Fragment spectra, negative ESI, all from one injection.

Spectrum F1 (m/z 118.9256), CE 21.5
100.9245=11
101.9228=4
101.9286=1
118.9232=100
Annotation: Reads as inorganic or metal-containing ion. Estimated probability 0.80. The spectrum may be mixed. RT 10.5 min.

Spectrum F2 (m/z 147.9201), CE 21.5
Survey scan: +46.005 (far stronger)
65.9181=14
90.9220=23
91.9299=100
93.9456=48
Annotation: Reads as inorganic or metal-containing ion. Estimated probability 0.80. RT 10.5 min.

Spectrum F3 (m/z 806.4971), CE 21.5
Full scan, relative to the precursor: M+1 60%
277.2173=100 "C18H29O2-"
760.4568=5 "C42H67NO9P-"
806.4960=65 "C44H73NO10P- (precursor)"
Annotation: Probably PS 38:6, C44H74NO10P, as [M-H]-. This scan alone may not settle the call. Estimated probability 0.78. RT 10.5 min.

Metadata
Organism or sample type: Solanum lycopersicum
Mass spectrometer: Thermo Q Exactive Plus Orbitrap
Method: C30 reversed phase, negative mode
Treatment: control (no waterlogging)
Strain: Moneymaker
Extract: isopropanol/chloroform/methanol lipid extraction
Material: roots
This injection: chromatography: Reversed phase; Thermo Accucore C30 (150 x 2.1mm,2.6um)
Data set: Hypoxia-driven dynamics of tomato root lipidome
